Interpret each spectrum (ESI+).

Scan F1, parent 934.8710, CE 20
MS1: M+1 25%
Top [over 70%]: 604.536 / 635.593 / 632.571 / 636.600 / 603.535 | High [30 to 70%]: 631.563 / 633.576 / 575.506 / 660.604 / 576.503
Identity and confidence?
Composition C59H114NO6+; not identified further. Likely class: Glycerolipids. What was isolated is the M+2 isotope of that ion. Eluted at 617 s.

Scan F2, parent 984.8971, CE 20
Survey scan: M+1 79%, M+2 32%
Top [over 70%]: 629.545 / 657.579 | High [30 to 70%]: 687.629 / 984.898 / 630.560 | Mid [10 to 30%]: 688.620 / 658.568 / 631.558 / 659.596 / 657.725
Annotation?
Composition C63H118NO6+; not identified further. Likely class: Glycerolipids. Eluted at 617 s.
Peak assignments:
657.579 = C43H77O4+
657.725 = C47H93+
659.596 = C43H79O4+
687.629 = C45H83O4+
688.620 = C44H82NO4+
984.898 = precursor

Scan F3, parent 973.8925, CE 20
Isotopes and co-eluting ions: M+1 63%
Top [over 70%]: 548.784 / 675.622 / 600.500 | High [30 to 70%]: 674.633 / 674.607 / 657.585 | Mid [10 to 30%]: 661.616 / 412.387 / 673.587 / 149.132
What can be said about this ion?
Composition C61H117N2O6+; not identified further. Another ion of the same compound would help confirm this. Eluted at 618 s.
Peak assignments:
149.132 = C11H17+
657.585 = C43H77O4+
661.616 = C43H81O4+
673.587 = C42H77N2O4+
674.607 = C43H80NO4+
674.633 = C40H84NO6+
675.622 = C39H83N2O6+

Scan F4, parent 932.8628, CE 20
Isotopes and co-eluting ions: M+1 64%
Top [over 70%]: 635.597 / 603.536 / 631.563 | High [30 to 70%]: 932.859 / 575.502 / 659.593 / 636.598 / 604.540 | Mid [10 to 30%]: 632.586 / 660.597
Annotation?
Composition C59H114NO6+; not identified further. Likely class: Glycerolipids. A better scan would help confirm this. Eluted at 618 s.
Peak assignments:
575.502 = C37H67O4+
603.536 = C39H71O4+
631.563 = C41H75O4+
632.586 = C37H78NO6+
635.597 = C41H79O4+
659.593 = C43H79O4+
932.859 = precursor

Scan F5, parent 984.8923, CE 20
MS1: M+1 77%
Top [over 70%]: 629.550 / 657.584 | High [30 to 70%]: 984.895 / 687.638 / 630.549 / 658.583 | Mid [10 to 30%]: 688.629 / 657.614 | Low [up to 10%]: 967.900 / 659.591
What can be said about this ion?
Composition C63H118NO6+; not identified further. Likely class: Glycerolipids. A better scan would help confirm this. Eluted at 619 s.
Peak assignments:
629.550 = C41H73O4+
630.549 = C40H72NO4+
657.584 = C43H77O4+
657.614 = C44H81O3+
688.629 = C44H82NO4+
984.895 = precursor

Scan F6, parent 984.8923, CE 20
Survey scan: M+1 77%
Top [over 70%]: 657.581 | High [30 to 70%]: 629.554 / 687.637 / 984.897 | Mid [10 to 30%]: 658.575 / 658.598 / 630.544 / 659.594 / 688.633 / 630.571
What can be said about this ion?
Composition C63H118NO6+; not identified further. Likely class: Glycerolipids. A better scan would help confirm this. Eluted at 620 s.
Peak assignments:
629.554 = C41H73O4+
630.544 = C40H72NO4+
630.571 = C37H76NO6+
657.581 = C43H77O4+
658.575 = C42H76NO4+
658.598 = C39H80NO6+
659.594 = C43H79O4+
984.897 = precursor

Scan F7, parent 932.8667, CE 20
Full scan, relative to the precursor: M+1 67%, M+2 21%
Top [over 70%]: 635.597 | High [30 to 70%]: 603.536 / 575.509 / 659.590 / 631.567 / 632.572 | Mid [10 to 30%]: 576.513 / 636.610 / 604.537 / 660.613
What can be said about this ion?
Composition C59H114NO6+; not identified further. Likely class: Glycerolipids. A better scan would help confirm this. Eluted at 621 s.
Peak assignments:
603.536 = C39H71O4+
631.567 = C41H75O4+
635.597 = C41H79O4+
660.613 = C39H82NO6+

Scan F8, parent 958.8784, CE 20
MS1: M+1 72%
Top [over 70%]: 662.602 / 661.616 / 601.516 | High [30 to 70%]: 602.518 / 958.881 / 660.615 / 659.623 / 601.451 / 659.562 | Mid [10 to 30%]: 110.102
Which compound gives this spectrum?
Composition C61H116NO6+; not identified further. Likely class: Glycerolipids. Eluted at 626 s.
Peak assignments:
601.516 = C39H69O4+
602.518 = C38H68NO4+
659.562 = C42H75O5+
659.623 = C40H83O6+
660.615 = C39H82NO6+
661.616 = C43H81O4+
958.881 = precursor

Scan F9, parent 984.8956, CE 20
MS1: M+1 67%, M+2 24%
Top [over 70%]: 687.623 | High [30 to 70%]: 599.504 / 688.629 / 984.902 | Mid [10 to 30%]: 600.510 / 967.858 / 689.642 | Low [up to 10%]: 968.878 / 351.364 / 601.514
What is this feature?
Composition C63H118NO6+; not identified further. Likely class: Glycerolipids. Eluted at 627 s.
Peak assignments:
351.364 = C24H47O+
599.504 = C39H67O4+
688.629 = C44H82NO4+
689.642 = C45H85O4+
984.902 = precursor

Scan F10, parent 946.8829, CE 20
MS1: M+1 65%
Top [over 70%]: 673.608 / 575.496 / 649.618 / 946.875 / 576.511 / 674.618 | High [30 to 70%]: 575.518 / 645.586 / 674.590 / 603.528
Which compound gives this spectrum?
Tentative composition C60H116NO6+. Likely class: Glycerolipids. Eluted at 632 s.
Peak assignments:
645.586 = C42H77O4+
649.618 = C42H81O4+
673.608 = C44H81O4+
946.875 = precursor

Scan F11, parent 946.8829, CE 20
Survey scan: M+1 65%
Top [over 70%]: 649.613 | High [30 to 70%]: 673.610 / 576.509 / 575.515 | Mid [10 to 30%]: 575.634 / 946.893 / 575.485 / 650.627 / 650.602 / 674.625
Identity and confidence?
Tentative composition C60H116NO6+. Likely class: Glycerolipids. Eluted at 632 s.
Peak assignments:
649.613 = C42H81O4+
673.610 = C44H81O4+
674.625 = C40H84NO6+

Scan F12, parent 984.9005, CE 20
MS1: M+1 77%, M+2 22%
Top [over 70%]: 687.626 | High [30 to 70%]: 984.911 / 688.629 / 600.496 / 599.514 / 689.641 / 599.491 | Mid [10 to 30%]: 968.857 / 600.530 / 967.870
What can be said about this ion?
Tentative composition C63H118NO6+. Likely class: Glycerolipids. Eluted at 633 s.
Peak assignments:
600.496 = C38H66NO4+
687.626 = C45H83O4+
688.629 = C44H82NO4+
689.641 = C45H85O4+
967.870 = C63H115O6+ (NH3 lost)
968.857 = C62H114NO6+ (CH4 lost)

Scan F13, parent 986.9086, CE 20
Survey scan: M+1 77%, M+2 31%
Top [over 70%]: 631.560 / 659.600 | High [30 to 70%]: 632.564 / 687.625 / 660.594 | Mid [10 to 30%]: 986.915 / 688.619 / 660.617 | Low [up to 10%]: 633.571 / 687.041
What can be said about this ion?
Composition C63H120NO6+; not identified further. Likely class: Glycerolipids. Eluted at 640 s.
Peak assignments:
659.600 = C43H79O4+
660.594 = C42H78NO4+
660.617 = C39H82NO6+
687.625 = C45H83O4+
688.619 = C44H82NO4+
986.915 = precursor

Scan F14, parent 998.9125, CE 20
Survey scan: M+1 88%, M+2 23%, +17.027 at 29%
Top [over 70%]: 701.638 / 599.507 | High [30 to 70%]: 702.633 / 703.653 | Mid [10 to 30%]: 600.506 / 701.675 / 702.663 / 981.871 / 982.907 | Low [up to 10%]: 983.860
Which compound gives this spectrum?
Composition C64H120NO6+; not identified further. A better scan would help confirm this. Eluted at 644 s.

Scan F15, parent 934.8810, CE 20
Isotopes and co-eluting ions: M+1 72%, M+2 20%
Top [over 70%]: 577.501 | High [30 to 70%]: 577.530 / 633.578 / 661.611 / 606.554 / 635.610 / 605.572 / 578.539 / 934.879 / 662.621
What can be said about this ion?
Tentative composition C59H116NO6+. Likely class: Glycerolipids. Eluted at 644 s.
Peak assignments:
633.578 = C41H77O4+
661.611 = C43H81O4+
934.879 = precursor

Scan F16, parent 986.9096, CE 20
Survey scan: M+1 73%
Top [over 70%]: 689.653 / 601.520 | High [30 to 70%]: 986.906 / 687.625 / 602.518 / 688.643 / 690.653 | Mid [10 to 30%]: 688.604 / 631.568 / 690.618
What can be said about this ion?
Composition C63H120NO6+; not identified further. Likely class: Glycerolipids. Eluted at 647 s.
Peak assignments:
601.520 = C39H69O4+
602.518 = C38H68NO4+
631.568 = C41H75O4+
687.625 = C45H83O4+
688.643 = C41H86NO6+
986.906 = precursor

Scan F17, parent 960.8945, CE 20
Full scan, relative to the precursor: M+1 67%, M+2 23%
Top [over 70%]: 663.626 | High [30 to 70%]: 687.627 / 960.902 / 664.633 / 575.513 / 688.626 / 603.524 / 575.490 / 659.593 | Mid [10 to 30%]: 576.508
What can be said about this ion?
Composition C61H118NO6+; not identified further. Likely class: Glycerolipids. A better scan would help confirm this. Eluted at 648 s.
Peak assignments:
659.593 = C43H79O4+
663.626 = C43H83O4+
687.627 = C45H83O4+
688.626 = C44H82NO4+
960.902 = precursor

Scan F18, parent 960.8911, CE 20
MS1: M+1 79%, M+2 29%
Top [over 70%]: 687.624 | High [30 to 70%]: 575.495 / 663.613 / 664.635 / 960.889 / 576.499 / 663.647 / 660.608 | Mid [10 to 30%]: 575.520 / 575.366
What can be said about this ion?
Tentative composition C61H118NO6+. Likely class: Glycerolipids. Eluted at 651 s.
Peak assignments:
575.520 = C34H71O6+
576.499 = C36H66NO4+
687.624 = C45H83O4+
960.889 = precursor

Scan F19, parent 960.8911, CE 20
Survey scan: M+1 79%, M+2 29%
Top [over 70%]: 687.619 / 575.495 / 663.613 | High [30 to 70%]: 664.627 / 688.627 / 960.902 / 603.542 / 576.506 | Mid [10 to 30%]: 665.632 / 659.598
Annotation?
Composition C61H118NO6+; not identified further. Likely class: Glycerolipids. A better scan would help confirm this. Eluted at 652 s.
Peak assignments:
659.598 = C43H79O4+
664.627 = C42H82NO4+
688.627 = C44H82NO4+
960.902 = precursor

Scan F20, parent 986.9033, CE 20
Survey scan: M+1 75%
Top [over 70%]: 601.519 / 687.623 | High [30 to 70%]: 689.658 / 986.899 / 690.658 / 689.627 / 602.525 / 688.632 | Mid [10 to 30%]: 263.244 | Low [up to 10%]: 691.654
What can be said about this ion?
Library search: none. Formula: undetermined. Eluted at 654 s.

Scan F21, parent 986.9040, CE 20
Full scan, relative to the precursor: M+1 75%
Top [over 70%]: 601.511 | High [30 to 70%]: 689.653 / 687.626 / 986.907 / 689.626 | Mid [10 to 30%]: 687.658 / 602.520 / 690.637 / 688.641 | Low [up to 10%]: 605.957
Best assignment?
Composition C63H120NO6+; not identified further. Likely class: Glycerolipids. A better scan would help confirm this. Eluted at 655 s.
Peak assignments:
687.626 = C45H83O4+
688.641 = C41H86NO6+
690.637 = C44H84NO4+
986.907 = precursor

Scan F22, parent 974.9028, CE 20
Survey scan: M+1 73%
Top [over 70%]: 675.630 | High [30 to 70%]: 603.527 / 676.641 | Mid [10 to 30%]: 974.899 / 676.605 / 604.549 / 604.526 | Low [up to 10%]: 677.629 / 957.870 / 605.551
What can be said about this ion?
Tentative composition C62H120NO6+. Eluted at 657 s.
Peak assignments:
604.526 = C38H70NO4+
604.549 = C35H74NO6+
675.630 = C44H83O4+

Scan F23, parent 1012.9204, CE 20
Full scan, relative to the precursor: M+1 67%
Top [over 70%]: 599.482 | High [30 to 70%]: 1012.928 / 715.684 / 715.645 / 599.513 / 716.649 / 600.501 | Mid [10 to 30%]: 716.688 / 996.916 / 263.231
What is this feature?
Tentative composition C65H122NO6+. Eluted at 659 s.
Peak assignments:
600.501 = C38H66NO4+
715.684 = C44H91O6+
716.649 = C46H86NO4+
716.688 = C47H90NO3+
1012.928 = precursor

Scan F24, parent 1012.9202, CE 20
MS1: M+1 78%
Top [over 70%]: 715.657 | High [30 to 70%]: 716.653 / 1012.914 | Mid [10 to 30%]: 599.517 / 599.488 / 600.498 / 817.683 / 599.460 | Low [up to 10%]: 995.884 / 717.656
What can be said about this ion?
Tentative composition C65H122NO6+. Likely class: Glycerolipids. Eluted at 659 s.
Peak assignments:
600.498 = C38H66NO4+
715.657 = C47H87O4+
716.653 = C46H86NO4+

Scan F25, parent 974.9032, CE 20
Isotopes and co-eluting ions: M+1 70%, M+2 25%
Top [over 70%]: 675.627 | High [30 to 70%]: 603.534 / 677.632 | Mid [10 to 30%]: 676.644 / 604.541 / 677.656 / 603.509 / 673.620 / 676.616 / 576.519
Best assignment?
Composition C62H120NO6+; not identified further. Likely class: Glycerolipids. A better scan would help confirm this. Eluted at 660 s.
Peak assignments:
576.519 = C33H70NO6+
603.534 = C39H71O4+
675.627 = C44H83O4+

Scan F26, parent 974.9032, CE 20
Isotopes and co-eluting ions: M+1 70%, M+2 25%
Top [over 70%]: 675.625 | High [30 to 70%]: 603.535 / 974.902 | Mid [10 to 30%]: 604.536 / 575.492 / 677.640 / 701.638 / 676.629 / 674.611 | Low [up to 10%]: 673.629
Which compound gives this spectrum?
Tentative composition C62H120NO6+. Likely class: Glycerolipids. Eluted at 660 s.
Peak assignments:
603.535 = C39H71O4+
673.629 = C41H85O6+
674.611 = C43H80NO4+
675.625 = C44H83O4+
677.640 = C44H85O4+
974.902 = precursor

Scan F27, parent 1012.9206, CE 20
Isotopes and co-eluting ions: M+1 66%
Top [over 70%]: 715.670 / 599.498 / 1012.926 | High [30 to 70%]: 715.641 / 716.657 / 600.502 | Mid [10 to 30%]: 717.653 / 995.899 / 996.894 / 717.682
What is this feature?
Composition C65H122NO6+; not identified further. Likely class: Glycerolipids. A better scan would help confirm this. Eluted at 660 s.
Peak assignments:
600.502 = C38H66NO4+
716.657 = C46H86NO4+
995.899 = C65H119O6+ (NH3 lost)
996.894 = C64H118NO6+ (CH4 lost)
1012.926 = precursor

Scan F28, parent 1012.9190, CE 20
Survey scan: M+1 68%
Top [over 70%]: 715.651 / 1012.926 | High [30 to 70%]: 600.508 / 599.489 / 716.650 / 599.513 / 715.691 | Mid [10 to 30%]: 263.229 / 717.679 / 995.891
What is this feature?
Tentative composition C65H122NO6+. Likely class: Glycerolipids. Eluted at 661 s.
Peak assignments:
715.691 = C48H91O3+
716.650 = C46H86NO4+
717.679 = C47H89O4+
1012.926 = precursor

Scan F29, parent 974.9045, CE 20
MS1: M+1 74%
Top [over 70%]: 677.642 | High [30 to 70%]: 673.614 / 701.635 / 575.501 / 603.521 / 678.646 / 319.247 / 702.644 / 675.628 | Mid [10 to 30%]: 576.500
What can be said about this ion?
Tentative composition C62H120NO6+. Likely class: Glycerolipids. Eluted at 662 s.
Peak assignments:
319.247 = C17H35O5+
575.501 = C37H67O4+
576.500 = C36H66NO4+
673.614 = C44H81O4+
675.628 = C44H83O4+
677.642 = C44H85O4+
702.644 = C45H84NO4+

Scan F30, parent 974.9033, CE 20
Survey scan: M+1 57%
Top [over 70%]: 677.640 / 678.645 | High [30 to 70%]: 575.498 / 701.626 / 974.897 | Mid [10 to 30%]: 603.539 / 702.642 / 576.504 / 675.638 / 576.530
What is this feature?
Tentative composition C62H120NO6+. Likely class: Glycerolipids. Eluted at 664 s.
Peak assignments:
576.530 = C37H70NO3+
603.539 = C39H71O4+
677.640 = C44H85O4+
678.645 = C43H84NO4+
702.642 = C45H84NO4+

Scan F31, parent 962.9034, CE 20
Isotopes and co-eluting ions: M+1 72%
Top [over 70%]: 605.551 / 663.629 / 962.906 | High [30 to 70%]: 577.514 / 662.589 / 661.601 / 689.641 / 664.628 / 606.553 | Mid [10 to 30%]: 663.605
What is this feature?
Tentative composition C61H120NO6+. Likely class: Glycerolipids. Eluted at 667 s.
Peak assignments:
577.514 = C37H69O4+
605.551 = C39H73O4+
663.629 = C43H83O4+
664.628 = C42H82NO4+
689.641 = C45H85O4+
962.906 = precursor

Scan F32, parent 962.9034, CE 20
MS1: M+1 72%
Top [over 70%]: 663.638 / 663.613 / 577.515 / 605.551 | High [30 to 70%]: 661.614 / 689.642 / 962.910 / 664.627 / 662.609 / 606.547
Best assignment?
Tentative composition C61H120NO6+. Likely class: Glycerolipids. Eluted at 667 s.
Peak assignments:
577.515 = C37H69O4+
605.551 = C39H73O4+
606.547 = C38H72NO4+
661.614 = C43H81O4+
662.609 = C42H80NO4+
664.627 = C42H82NO4+
689.642 = C45H85O4+
962.910 = precursor

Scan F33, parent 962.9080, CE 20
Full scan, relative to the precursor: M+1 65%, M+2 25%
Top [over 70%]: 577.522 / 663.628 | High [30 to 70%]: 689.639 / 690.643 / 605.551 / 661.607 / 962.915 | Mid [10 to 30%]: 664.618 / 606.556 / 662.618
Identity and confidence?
Composition C61H120NO6+; not identified further. Likely class: Glycerolipids. A better scan would help confirm this. Eluted at 670 s.
Peak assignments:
577.522 = C37H69O4+
605.551 = C39H73O4+
663.628 = C43H83O4+
689.639 = C45H85O4+
690.643 = C44H84NO4+
962.915 = precursor

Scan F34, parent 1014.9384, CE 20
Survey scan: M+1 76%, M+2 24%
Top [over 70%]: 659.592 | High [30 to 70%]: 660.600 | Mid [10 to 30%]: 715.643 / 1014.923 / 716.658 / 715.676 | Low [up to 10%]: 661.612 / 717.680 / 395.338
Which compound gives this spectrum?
Composition C65H124NO6+; not identified further. Eluted at 673 s.

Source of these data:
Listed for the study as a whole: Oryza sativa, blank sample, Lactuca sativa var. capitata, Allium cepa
Acquired on: Waters Xevo G2 Q-Tof
Sample metadata: organism: Sesamum indicum; tissue: seed
Data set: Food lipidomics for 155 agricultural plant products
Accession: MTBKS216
